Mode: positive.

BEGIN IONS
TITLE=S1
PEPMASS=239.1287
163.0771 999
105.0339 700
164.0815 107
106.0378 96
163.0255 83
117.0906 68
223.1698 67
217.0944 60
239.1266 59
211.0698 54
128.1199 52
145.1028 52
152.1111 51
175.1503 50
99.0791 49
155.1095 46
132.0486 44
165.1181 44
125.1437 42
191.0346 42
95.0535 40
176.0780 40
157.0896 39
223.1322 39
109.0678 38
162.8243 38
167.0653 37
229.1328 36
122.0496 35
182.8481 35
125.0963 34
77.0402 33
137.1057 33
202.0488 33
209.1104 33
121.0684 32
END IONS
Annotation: Composition C13H19O4+; not identified further. A better scan would help confirm this. Much of the strong signal is not assigned to this ion. Eluted at 4.2 min.

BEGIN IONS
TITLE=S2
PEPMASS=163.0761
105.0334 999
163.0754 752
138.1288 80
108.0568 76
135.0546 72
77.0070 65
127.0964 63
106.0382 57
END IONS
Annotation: C10H11O2+; most likely C10H10O2 as [M+H]+. No structure assigned. A better scan would help confirm this. Eluted at 4.2 min.
Ranked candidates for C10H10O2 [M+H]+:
  Benzoylacetone, CC(=O)CC(=O)c1ccccc1, p=40%
  1-(7-methoxycyclohepta-1,3,4,6-tetraen-1-yl)ethanone, COC1=CC=C=CC=C1C(C)=O, p=17%
  Allyl benzoate, C=CCOC(=O)c1ccccc1, p=7%
  none of these, p=36%
Annotated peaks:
  105.0334 = C7H5O+
  163.0754 = C10H11O2+ (precursor)

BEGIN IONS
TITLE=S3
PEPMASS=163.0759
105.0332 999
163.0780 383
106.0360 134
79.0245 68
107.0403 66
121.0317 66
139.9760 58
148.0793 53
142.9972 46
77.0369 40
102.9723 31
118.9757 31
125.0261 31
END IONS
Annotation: C10H11O2+; most likely C10H10O2 as [M+H]+. No structure assigned. Eluted at 4.2 min.
Ranked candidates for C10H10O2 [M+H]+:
  [6-(2-methoxyethenyl)cyclohexa-2,4-dien-1-ylidene]methanone, COC=CC1C=CC=CC1=C=O, p=16%
  Benzoylacetone, CC(=O)CC(=O)c1ccccc1, p=15%
  3-methyl-2,4-benzodioxepine, CC1OC=c2ccccc2=CO1, p=10%
  Allyl benzoate, C=CCOC(=O)c1ccccc1, p=4%
  none of these, p=55%
Annotated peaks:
  105.0332 = C7H5O+

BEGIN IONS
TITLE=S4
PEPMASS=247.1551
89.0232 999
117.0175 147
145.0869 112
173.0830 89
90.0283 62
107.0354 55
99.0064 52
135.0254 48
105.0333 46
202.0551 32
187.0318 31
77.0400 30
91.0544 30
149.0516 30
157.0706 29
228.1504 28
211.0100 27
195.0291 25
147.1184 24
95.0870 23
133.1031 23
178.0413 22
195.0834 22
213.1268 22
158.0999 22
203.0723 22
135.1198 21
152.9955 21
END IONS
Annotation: Tentative composition C12H23O5+. A better scan would help confirm this. Eluted at 4.2 min.
Ranked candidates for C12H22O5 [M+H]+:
  dibutyl (s)-malate, CCCCOC(=O)CC(O)C(=O)OCCCC, p=18%
  butyl 2-(2-butoxy-2-oxoethoxy)acetate, CCCCOC(=O)COCC(=O)OCCCC, p=5%
  none of these, p=77%
Annotated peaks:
  89.0232 = C3H5O3+
  105.0333 = C7H5O+
  117.0175 = C4H5O4+
  145.0869 = C7H13O3+

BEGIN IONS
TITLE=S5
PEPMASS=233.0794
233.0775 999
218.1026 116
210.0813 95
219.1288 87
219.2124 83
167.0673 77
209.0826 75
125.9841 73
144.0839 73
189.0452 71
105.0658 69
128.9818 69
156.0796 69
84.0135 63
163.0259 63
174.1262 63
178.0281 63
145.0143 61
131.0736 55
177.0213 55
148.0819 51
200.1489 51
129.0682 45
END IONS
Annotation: Tentative composition C11H14NaO4+. A better scan would help confirm this. Eluted at 4.2 min.

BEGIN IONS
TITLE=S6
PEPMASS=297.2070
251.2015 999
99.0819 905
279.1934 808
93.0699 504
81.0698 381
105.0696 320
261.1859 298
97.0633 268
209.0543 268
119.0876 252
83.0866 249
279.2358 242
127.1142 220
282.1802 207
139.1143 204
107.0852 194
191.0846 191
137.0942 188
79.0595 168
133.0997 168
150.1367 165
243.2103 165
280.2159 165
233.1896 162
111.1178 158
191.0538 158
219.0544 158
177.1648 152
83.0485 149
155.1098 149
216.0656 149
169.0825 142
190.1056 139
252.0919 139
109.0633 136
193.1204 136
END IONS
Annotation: Composition C17H29O4+; not identified further. Eluted at 4.2 min.

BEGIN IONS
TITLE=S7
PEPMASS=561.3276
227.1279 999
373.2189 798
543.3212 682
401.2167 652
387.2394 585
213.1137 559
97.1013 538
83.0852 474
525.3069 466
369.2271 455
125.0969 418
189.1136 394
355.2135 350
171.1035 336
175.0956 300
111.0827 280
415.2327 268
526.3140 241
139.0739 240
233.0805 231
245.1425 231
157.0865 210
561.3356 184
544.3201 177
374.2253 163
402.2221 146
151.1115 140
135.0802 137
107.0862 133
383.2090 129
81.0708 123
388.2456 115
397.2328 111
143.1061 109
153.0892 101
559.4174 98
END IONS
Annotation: Tentative composition C28H49O11+. Eluted at 4.2 min.
Annotated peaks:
  81.0708 = C6H9+
  83.0852 = C6H11+
  97.1013 = C7H13+
  107.0862 = C8H11+
  125.0969 = C8H13O+
  135.0802 = C9H11O+
  143.1061 = C8H15O2+
  151.1115 = C10H15O+
  157.0865 = C8H13O3+
  227.1279 = C12H19O4+
  233.0805 = C13H13O4+
  355.2135 = C19H31O6+
  369.2271 = C20H33O6+
  383.2090 = C20H31O7+
  387.2394 = C20H35O7+
  401.2167 = C20H33O8+
  415.2327 = C21H35O8+
  525.3069 = C28H45O9+
  526.3140 = C28H46O9+•

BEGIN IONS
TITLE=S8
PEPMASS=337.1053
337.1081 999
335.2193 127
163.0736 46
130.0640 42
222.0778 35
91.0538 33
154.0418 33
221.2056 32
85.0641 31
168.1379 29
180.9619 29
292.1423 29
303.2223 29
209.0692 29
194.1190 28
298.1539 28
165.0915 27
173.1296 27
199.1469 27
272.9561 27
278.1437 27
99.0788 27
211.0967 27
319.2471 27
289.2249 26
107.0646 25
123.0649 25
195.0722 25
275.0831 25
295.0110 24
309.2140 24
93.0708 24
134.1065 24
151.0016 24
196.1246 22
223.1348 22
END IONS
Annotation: Fragments with one fitting formula: 93.0708 C7H9+, 91.0538 C7H7+. Often a marker: 91.0538 (benzyl or tropylium); isomers are possible. Formula: undetermined. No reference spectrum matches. Eluted at 4.3 min.

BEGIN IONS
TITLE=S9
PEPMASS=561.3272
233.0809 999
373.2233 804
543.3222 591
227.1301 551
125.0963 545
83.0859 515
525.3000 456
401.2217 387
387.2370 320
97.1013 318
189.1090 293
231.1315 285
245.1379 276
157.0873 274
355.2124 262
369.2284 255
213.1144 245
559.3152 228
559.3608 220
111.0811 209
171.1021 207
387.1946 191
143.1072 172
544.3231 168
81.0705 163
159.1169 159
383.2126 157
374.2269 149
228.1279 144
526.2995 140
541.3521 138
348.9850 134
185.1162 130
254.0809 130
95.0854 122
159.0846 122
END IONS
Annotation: Composition C28H49O11+; not identified further. A better scan would help confirm this. Eluted at 4.3 min.

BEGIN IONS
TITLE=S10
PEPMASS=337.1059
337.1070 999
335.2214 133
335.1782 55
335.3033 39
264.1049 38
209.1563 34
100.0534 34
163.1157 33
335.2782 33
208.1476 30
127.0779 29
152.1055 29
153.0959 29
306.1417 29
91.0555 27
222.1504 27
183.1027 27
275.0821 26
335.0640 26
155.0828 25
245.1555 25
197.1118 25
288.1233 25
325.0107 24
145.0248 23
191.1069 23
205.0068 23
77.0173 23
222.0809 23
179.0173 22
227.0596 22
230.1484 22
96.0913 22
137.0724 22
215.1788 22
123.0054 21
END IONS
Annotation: Tentative composition C18H18NaO5+. This ion alone may not settle the call. Eluted at 4.3 min.

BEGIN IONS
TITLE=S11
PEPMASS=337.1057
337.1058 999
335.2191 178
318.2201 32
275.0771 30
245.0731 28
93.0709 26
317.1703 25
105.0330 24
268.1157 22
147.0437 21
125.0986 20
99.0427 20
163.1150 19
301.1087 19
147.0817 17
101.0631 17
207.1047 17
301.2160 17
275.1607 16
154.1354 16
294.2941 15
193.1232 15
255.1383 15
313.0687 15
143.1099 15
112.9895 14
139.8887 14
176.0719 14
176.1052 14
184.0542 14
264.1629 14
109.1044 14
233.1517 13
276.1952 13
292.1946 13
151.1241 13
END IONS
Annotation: Tentative composition C18H18NaO5+. This ion alone may not settle the call. Eluted at 4.3 min.

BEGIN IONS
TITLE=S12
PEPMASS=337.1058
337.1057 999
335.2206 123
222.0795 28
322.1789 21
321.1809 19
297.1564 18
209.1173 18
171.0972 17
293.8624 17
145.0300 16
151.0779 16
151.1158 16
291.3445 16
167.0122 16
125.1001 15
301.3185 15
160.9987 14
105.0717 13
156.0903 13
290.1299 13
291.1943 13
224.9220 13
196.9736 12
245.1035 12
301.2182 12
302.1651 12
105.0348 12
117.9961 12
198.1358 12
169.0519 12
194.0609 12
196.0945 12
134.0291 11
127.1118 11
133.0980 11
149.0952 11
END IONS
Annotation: Tentative composition C18H18NaO5+. This ion alone may not settle the call. Eluted at 4.3 min.

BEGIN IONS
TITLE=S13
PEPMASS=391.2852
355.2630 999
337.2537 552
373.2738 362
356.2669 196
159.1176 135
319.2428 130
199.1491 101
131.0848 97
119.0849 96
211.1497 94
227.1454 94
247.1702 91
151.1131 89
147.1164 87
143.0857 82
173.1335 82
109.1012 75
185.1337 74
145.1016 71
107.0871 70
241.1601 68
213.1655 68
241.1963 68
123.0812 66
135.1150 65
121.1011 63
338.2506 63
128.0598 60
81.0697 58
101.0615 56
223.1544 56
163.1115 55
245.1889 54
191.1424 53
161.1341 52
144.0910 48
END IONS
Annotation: [M+H]+ of C24H38O4; a weak lead is 3a,7k-chenodeoxy-cholic-acid, CC(CCC(=O)O)C1CCC2C3C(=O)CC4CC(O)CCC4(C)C3CCC12C or something close to it. Likely class: Steroids and steroid derivatives. Eluted at 4.3 min.
Ranked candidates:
  3a,7k-chenodeoxy-cholic-acid, CC(CCC(=O)O)C1CCC2C3C(=O)CC4CC(O)CCC4(C)C3CCC12C as [M+H]+, p=29%
  3beta-Hydroxy-11-oxo-5beta-cholan-24-oic Acid, CC(CCC(=O)O)C1CCC2C3CCC4CC(O)CCC4(C)C3C(=O)CC12C as [M+H]+, p=9%
  CC(CCC(=O)O)C1CCC2C3CC(=O)C4CC(O)CCC4(C)C3CCC12C as [M+H]+, p=8%
  6a,12a-Dihydroxylithocholic acid, CC(CCC(=O)O)C1CCC2C3CC(O)C4CC(O)CCC4(C)C3CC(O)C12C as [M+H-H2O]+, p=5%
  CC(CCC(=O)O)C1CCC2C3CCC4CCCCC4(C)C3C(=O)C(O)C12C as [M+H]+, p=3%
  none of these, p=46%
Annotated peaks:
  81.0697 = C6H9+
  109.1012 = C8H13+
  119.0849 = C9H11+
  121.1011 = C9H13+
  123.0812 = C8H11O+
  131.0848 = C10H11+
  143.0857 = C11H11+
  145.1016 = C11H13+
  147.1164 = C11H15+
  151.1131 = C10H15O+
  159.1176 = C12H15+
  163.1115 = C11H15O+
  173.1335 = C13H17+
  185.1337 = C14H17+
  199.1491 = C15H19+
  241.1963 = C18H25+
  247.1702 = C16H23O2+
  319.2428 = C24H31+
  337.2537 = C24H33O+
  355.2630 = C24H35O2+
  373.2738 = C24H37O3+

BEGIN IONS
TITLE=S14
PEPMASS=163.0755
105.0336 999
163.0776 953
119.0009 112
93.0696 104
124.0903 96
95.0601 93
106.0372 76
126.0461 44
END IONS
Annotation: Candidate ion formulas, none certain: C10H11O2+, score 0.90. If C10H11O2+: fragment formulas: 105.0336 C7H5O+, 93.0696 C7H9+. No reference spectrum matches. Eluted at 4.3 min.

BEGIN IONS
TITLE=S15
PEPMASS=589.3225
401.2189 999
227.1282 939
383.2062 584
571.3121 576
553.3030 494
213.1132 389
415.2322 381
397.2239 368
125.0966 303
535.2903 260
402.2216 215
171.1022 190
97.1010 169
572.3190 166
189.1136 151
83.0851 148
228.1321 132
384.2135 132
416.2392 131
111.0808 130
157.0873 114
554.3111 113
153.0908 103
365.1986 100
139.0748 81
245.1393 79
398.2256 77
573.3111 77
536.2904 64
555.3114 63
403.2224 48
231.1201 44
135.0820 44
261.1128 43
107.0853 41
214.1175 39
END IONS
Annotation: Tentative composition C29H49O12+. Eluted at 4.3 min.
Annotated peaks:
  83.0851 = C6H11+
  97.1010 = C7H13+
  107.0853 = C8H11+
  111.0808 = C7H11O+
  125.0966 = C8H13O+
  139.0748 = C8H11O2+
  153.0908 = C9H13O2+
  171.1022 = C9H15O3+
  213.1132 = C11H17O4+
  227.1282 = C12H19O4+
  245.1393 = C12H21O5+
  261.1128 = C15H17O4+
  383.2062 = C20H31O7+
  384.2135 = C20H32O7+•
  397.2239 = C21H33O7+
  401.2189 = C20H33O8+
  415.2322 = C21H35O8+
  535.2903 = C29H43O9+
  553.3030 = C29H45O10+
  554.3111 = C29H46O10+•
  571.3121 = C29H47O11+
  572.3190 = C29H48O11+•

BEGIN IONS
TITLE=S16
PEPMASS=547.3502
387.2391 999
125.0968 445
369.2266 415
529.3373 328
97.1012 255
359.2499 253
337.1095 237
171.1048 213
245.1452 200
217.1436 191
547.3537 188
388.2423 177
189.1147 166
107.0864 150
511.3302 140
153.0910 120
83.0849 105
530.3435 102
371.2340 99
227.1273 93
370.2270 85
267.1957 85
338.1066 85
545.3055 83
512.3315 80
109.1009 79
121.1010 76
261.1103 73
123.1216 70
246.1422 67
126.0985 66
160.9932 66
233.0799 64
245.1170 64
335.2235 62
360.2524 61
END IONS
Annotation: Tentative composition C28H51O10+. Eluted at 4.3 min.
Annotated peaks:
  83.0849 = C6H11+
  97.1012 = C7H13+
  107.0864 = C8H11+
  109.1009 = C8H13+
  121.1010 = C9H13+
  125.0968 = C8H13O+
  153.0910 = C9H13O2+
  160.9932 = CH5O9+
  217.1436 = C11H21O4+
  227.1273 = C12H19O4+
  245.1170 = C15H17O3+
  267.1957 = C16H27O3+
  369.2266 = C20H33O6+
  387.2391 = C20H35O7+
  529.3373 = C28H49O9+
  547.3537 = C28H51O10+ (precursor)

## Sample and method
Organism or sample type: Homo sapiens
Acquired on: maXis
Clinical group: born by C-section
Material: stool
Treatment: antibiotic use within <6 months
Extract: 90% EtOH
Title: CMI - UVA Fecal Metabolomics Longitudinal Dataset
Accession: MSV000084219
